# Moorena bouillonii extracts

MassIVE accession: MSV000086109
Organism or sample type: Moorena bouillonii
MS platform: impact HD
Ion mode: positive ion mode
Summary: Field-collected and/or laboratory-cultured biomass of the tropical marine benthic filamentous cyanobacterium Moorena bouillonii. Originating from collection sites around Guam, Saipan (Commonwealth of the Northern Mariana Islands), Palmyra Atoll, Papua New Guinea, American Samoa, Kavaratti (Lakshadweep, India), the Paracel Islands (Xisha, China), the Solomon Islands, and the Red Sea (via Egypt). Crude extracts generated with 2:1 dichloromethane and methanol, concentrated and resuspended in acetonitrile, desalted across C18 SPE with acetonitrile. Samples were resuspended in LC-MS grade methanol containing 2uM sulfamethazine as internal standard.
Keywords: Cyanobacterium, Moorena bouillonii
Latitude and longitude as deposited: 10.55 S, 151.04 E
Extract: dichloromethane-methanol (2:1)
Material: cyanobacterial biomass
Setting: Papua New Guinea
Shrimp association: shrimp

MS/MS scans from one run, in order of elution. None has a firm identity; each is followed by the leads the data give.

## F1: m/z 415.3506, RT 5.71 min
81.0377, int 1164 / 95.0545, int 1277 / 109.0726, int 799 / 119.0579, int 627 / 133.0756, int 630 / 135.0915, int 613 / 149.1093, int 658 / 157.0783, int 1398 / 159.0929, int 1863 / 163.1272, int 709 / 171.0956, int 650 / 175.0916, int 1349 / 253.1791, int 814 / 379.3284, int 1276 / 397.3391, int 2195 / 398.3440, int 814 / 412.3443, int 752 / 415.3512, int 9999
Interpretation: Losses from the precursor: H2O to 397.3391, 2 H2O to 379.3284. Fragments with one fitting formula: 135.0915 C8H11N2+, 133.0756 C8H9N2+.

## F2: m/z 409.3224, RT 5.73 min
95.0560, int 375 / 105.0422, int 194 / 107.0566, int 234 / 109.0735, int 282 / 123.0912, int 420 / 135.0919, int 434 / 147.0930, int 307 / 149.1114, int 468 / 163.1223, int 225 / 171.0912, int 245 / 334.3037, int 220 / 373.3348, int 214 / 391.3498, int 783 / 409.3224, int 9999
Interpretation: Fragments with one fitting formula: 171.0912 C11H11N2+, 135.0919 C8H11N2+, 123.0912 C7H11N2+.

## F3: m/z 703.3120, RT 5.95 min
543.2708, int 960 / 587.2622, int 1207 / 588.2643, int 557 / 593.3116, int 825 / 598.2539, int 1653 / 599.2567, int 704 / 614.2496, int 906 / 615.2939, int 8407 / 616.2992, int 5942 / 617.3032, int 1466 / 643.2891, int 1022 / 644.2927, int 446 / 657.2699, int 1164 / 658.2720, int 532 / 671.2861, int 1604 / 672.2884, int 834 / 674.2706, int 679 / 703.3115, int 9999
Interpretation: Losses from the precursor: CH4O to 671.2861, C2H6O to 657.2699, C2H4O2 to 643.2891. Formula candidates: C40H46F2N2O5P+ (score 0.84, explains 90%). If right, neutral C40H45F2N2O5P, [M+H]+. Under C40H46F2N2O5P+: assigned ions: 671.2861 C39H42F2N2O4P+, 657.2699 C38H40F2N2O4P+, 643.2891 C38H42F2N2O3P+.

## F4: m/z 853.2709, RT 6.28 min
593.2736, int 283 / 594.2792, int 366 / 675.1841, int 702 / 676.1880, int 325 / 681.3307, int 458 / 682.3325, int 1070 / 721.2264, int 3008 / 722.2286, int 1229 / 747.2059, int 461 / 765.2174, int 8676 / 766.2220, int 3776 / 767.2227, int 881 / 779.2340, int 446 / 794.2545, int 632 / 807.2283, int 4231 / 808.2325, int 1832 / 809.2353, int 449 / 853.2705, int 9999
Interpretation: Losses from the precursor: C2H6O to 807.2283, C5H8O4 to 721.2264.

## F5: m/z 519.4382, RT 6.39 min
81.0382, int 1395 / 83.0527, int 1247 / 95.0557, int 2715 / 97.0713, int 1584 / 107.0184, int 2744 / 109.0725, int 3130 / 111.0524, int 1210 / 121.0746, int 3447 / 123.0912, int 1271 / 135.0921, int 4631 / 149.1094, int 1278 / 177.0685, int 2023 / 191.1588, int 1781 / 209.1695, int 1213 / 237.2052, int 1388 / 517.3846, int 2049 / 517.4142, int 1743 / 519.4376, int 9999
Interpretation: Fragments with one fitting formula: 135.0921 C8H11N2+, 123.0912 C7H11N2+.

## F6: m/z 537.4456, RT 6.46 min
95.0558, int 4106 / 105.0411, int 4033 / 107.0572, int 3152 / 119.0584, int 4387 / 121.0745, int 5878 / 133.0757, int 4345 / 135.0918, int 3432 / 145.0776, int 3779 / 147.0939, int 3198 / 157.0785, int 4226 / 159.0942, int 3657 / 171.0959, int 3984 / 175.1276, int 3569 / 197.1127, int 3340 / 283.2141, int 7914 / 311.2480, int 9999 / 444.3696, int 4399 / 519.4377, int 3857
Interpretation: Fragments with one fitting formula: 135.0918 C8H11N2+, 133.0757 C8H9N2+.

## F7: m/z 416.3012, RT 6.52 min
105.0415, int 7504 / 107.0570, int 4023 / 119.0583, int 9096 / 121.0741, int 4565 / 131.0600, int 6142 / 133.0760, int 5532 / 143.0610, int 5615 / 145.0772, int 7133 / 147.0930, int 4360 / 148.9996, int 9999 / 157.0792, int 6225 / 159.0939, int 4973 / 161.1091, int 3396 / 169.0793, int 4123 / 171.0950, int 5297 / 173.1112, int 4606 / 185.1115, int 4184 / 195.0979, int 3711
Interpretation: Fragments with one fitting formula: 143.0610 C9H7N2+, 133.0760 C8H9N2+, 131.0600 C8H7N2+.

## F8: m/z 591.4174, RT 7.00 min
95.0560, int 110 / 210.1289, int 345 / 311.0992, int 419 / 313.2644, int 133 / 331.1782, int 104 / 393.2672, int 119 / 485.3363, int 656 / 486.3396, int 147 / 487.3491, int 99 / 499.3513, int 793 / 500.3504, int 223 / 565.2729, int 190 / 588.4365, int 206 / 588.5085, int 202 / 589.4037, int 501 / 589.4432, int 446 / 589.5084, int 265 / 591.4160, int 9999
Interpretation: No confident match or formula.

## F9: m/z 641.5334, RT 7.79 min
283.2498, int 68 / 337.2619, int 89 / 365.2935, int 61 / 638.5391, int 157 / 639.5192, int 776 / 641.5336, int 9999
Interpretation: Reads as inorganic or metal-containing ion. Confidence 0.80.

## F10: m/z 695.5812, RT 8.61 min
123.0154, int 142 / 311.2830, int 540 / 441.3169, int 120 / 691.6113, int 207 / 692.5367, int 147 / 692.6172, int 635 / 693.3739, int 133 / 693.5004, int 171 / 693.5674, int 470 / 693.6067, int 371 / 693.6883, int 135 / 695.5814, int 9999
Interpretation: Reads as inorganic or metal-containing ion. Confidence 0.65.

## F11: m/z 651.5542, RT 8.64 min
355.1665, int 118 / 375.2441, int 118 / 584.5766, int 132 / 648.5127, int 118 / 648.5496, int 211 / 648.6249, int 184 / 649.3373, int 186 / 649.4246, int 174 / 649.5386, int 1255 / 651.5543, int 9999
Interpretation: Reads as inorganic or metal-containing ion. A better scan would help confirm this. Confidence 0.78.
